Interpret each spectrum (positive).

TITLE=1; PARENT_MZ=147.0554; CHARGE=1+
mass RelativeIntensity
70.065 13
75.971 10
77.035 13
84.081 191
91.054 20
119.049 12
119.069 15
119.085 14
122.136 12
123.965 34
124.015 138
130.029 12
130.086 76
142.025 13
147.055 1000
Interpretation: Likely formula C8H6N2O ([M+H]+, ion C8H7N2O+). Retention 88 s.

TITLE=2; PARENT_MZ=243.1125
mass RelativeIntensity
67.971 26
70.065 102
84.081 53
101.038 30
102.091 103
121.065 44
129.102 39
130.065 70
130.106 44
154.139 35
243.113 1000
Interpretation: Best ion formula, uncertain: C14H15N2O2+. Confidence 0.72. Retention 96 s.
Peak assignments: m/z 70.065 C4H8N+; m/z 84.081 C5H10N+; m/z 101.038 C8H5+; m/z 121.065 C8H9O+; m/z 130.065 C9H8N+; m/z 243.113 C14H15N2O2+ precursor

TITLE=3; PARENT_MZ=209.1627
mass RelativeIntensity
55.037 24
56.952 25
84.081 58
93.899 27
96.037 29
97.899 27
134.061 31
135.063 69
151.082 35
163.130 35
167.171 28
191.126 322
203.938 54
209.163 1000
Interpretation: Composition C10H22N2NaO+; not identified further. This ion alone may not settle the call. Retention 98 s.

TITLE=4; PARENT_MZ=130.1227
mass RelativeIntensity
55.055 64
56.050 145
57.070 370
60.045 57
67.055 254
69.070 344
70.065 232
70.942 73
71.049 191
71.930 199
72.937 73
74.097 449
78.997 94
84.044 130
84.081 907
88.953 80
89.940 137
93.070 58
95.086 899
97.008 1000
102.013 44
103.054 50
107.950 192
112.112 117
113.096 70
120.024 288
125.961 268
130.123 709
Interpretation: Composition C7H16NO+; not identified further. Confidence 0.99. Retention 98 s.
Peak assignments: m/z 55.055 C4H7+; m/z 56.050 C3H6N+; m/z 57.070 C4H9+; m/z 60.045 C2H6NO+; m/z 67.055 C5H7+; m/z 69.070 C5H9+; m/z 70.065 C4H8N+; m/z 71.049 C4H7O+; m/z 74.097 C4H12N+; m/z 84.081 C5H10N+; m/z 95.086 C7H11+; m/z 112.112 C7H14N+; m/z 113.096 C7H13O+; m/z 130.123 C7H16NO+ precursor

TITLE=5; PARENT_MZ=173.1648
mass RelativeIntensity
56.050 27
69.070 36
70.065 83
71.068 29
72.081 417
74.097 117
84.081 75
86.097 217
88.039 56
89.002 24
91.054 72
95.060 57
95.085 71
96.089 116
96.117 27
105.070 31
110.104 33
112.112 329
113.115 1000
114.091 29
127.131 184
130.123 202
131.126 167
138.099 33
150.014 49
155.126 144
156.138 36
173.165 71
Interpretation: Likely formula C9H20N2O ([M+H]+, ion C9H21N2O+). Retention 103 s.

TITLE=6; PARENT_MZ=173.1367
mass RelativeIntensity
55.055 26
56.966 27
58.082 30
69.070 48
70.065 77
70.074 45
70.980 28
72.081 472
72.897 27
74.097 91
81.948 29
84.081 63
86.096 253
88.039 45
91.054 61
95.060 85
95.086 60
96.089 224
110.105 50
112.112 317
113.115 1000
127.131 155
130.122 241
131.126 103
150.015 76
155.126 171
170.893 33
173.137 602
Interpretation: Neutral losses: H2O to 155.126, CH2O2 to 127.131, C2H4O2 to 113.115. Small ions: 74.097 C4H12N+. Retention 104 s.

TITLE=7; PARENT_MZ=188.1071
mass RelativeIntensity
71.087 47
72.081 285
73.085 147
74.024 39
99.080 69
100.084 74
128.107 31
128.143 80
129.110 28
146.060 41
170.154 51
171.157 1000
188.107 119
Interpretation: Best ion formula, uncertain: C12H14NO+. This scan alone may not settle the call. Much of the strong signal is not assigned to this ion. Retention 107 s.

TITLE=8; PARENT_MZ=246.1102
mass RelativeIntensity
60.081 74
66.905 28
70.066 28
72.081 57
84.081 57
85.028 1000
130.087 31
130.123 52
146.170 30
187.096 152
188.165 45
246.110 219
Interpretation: Candidate ion formulas, none certain: C7H21NO6P+ 0.48. Small ions: 85.028 C4H5O2+, 72.081 C4H10N+, 60.081 C3H10N+. Commonly read as 85.028 (the acylcarnitine marker), though other structures fit. Retention 110 s.

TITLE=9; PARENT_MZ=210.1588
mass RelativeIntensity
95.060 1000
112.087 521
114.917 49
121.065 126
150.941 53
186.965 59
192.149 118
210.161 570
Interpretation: Small ions: 121.065 C8H9O+, 112.087 C5H10N3+, 95.060 C5H7N2+. Retention 115 s.

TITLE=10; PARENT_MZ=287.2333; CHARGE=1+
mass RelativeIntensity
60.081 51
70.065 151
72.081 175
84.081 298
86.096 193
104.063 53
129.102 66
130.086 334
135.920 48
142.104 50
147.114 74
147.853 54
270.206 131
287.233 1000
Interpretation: Likely formula C15H30N2O3 ([M+H]+, ion C15H31N2O3+). Confidence 0.82. Retention 121 s.
Peak assignments: m/z 60.081 C3H10N+; m/z 70.065 C4H8N+; m/z 72.081 C4H10N+; m/z 84.081 C5H10N+; m/z 86.096 C5H12N+; m/z 104.063 C8H8+•; m/z 129.102 C6H13N2O+; m/z 130.086 C6H12NO2+; m/z 270.206 C15H28NO3+; m/z 287.233 C15H31N2O3+ precursor

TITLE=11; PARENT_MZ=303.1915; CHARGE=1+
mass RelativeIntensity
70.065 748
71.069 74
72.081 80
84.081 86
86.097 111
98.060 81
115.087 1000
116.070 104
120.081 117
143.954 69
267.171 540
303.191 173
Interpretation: Best ion formula, uncertain: C14H27N2O5+. Likely class: Carboxylic acids and derivatives. Confidence 0.69. Retention 124 s.
Peak assignments: m/z 70.065 C4H8N+; m/z 72.081 C4H10N+; m/z 84.081 C5H10N+; m/z 86.097 C5H12N+; m/z 98.060 C5H8NO+; m/z 115.087 C5H11N2O+; m/z 116.070 C5H10NO2+; m/z 120.081 C8H10N+; m/z 267.171 C14H23N2O3+; m/z 303.191 C14H27N2O5+ precursor
Chance of each structure for C14H26N2O5 [M+H]+: 9-[[(1S)-4-amino-1-carboxybutyl]amino]-9-oxononanoic acid, NCCCC(NC(=O)CCCCCCCC(=O)O)C(=O)O: 43%; none of these: 57%

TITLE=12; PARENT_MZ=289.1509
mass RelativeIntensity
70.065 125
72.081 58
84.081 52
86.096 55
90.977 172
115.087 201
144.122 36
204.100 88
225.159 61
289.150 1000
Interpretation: Small ions: 115.087 C5H11N2O+, 86.096 C5H12N+, 84.081 C5H10N+, 72.081 C4H10N+, 70.065 C4H8N+. Commonly read as 86.096 (leucine or isoleucine immonium), 84.081 (lysine or pipecolate immonium), 70.065 (proline immonium), though other structures fit. Retention 125 s.

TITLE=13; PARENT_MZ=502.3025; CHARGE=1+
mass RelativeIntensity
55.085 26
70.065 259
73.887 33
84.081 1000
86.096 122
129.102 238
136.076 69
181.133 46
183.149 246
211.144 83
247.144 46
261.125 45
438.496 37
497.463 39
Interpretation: Candidate ion formulas, none certain: C26H40N5O5+ 0.09. Small ions: 136.076 C8H10NO+, 129.102 C6H13N2O+, 86.096 C5H12N+, 84.081 C5H10N+, 70.065 C4H8N+. Commonly read as 84.081 (lysine or pipecolate immonium), 70.065 (proline immonium), though other structures fit. Retention 132 s.

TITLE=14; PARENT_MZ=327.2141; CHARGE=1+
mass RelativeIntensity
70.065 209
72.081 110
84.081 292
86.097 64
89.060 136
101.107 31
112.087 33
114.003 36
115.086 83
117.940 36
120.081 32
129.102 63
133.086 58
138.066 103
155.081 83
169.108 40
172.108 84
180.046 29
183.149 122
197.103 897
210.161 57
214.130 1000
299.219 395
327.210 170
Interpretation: Candidate ion formulas, none certain: C14H27N6O3+ 0.13. Neutral losses: CO to 299.219. Small ions: 172.108 C7H14N3O2+, 138.066 C6H8N3O+, 133.086 C6H13O3+, 115.086 C5H11N2O+, 89.060 C4H9O2+, 86.097 C5H12N+, 84.081 C5H10N+, 72.081 C4H10N+, 70.065 C4H8N+. Commonly read as 84.081 (lysine or pipecolate immonium), 70.065 (proline immonium), though other structures fit. Retention 132 s.

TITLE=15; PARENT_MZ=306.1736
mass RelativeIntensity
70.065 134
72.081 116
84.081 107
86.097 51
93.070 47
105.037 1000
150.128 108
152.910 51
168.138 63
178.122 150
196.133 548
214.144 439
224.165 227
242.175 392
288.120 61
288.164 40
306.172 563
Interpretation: Candidate ion formulas, none certain: C14H28NO4S+ 0.84. Top candidate: [M+H]+ of C14H27NO4S. Assuming C14H28NO4S+: assigned ions: 242.175 C13H24NO3+, 224.165 C13H22NO2+, 214.144 C11H20NO3+, 196.133 C11H18NO2+, 178.122 C11H16NO+, 168.138 C10H18NO+, 150.128 C10H16N+, 105.037 C4H9OS+, 93.070 C7H9+, 86.097 C5H12N+, 84.081 C5H10N+, 72.081 C4H10N+, 70.065 C4H8N+. Retention 133 s.

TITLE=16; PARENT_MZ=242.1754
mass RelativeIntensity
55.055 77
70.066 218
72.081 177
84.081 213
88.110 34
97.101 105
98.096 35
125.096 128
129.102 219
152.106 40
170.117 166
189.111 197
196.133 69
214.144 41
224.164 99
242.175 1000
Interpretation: Neutral losses: H2O to 224.164, C2H4 to 214.144, C2H6O to 196.133. Small ions: 170.117 C9H16NO2+, 152.106 C9H14NO+, 125.096 C8H13O+, 98.096 C6H12N+, 97.101 C7H13+, 84.081 C5H10N+, 72.081 C4H10N+, 70.066 C4H8N+. Commonly read as 84.081 (lysine or pipecolate immonium), 70.066 (proline immonium), though other structures fit. Retention 134 s.

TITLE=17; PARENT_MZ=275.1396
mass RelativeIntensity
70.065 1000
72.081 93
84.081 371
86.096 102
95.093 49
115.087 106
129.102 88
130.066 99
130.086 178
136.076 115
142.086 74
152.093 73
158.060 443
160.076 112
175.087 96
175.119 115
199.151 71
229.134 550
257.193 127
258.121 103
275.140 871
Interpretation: Best ion formula, uncertain: C15H19N2O3+. This scan alone may not settle the call. Confidence 0.65. Retention 134 s.
Peak assignments: m/z 70.065 C4H8N+; m/z 72.081 C4H10N+; m/z 84.081 C5H10N+; m/z 86.096 C5H12N+; m/z 115.087 C5H11N2O+; m/z 129.102 C6H13N2O+; m/z 130.066 C9H8N+; m/z 130.086 C6H12NO2+; m/z 136.076 C8H10NO+; m/z 142.086 C7H12NO2+; m/z 158.060 C10H8NO+; m/z 160.076 C10H10NO+; m/z 175.087 C10H11N2O+; m/z 229.134 C14H17N2O+; m/z 275.140 C15H19N2O3+ precursor

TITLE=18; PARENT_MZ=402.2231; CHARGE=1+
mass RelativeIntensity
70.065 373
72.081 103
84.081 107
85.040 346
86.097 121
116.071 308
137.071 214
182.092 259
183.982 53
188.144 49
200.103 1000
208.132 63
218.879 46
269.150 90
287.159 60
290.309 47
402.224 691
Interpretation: Best ion formula, uncertain: C18H32N3O7+. This ion alone may not settle the call. Confidence 0.55. Retention 142 s.
Peak assignments: m/z 70.065 C4H8N+; m/z 72.081 C4H10N+; m/z 84.081 C5H10N+; m/z 85.040 C3H5N2O+; m/z 86.097 C5H12N+; m/z 116.071 C5H10NO2+; m/z 137.071 C7H9N2O+; m/z 182.092 C8H12N3O2+; m/z 188.144 C13H18N+; m/z 200.103 C8H14N3O3+; m/z 208.132 C12H18NO2+; m/z 269.150 C13H21N2O4+; m/z 287.159 C13H23N2O5+; m/z 402.224 C18H32N3O7+ precursor

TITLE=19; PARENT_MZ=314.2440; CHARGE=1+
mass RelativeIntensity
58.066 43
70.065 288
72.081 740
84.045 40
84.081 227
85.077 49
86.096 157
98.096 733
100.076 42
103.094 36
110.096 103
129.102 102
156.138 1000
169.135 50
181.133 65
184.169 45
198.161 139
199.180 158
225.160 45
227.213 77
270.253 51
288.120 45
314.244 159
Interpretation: Best ion formula, uncertain: C16H32N3O3+. Confidence 0.66. Retention 143 s.
Peak assignments: m/z 58.066 C3H8N+; m/z 70.065 C4H8N+; m/z 72.081 C4H10N+; m/z 84.045 C4H6NO+; m/z 84.081 C5H10N+; m/z 85.077 C4H9N2+; m/z 86.096 C5H12N+; m/z 98.096 C6H12N+; m/z 100.076 C5H10NO+; m/z 110.096 C7H12N+; m/z 129.102 C6H13N2O+; m/z 156.138 C9H18NO+; m/z 181.133 C10H17N2O+; m/z 184.169 C11H22NO+; m/z 198.161 C10H20N3O+; m/z 199.180 C11H23N2O+; m/z 225.160 C12H21N2O2+; m/z 314.244 C16H32N3O3+ precursor

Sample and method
Source given for the study: environmental samples
Acquired on: Q Exactive
Preparation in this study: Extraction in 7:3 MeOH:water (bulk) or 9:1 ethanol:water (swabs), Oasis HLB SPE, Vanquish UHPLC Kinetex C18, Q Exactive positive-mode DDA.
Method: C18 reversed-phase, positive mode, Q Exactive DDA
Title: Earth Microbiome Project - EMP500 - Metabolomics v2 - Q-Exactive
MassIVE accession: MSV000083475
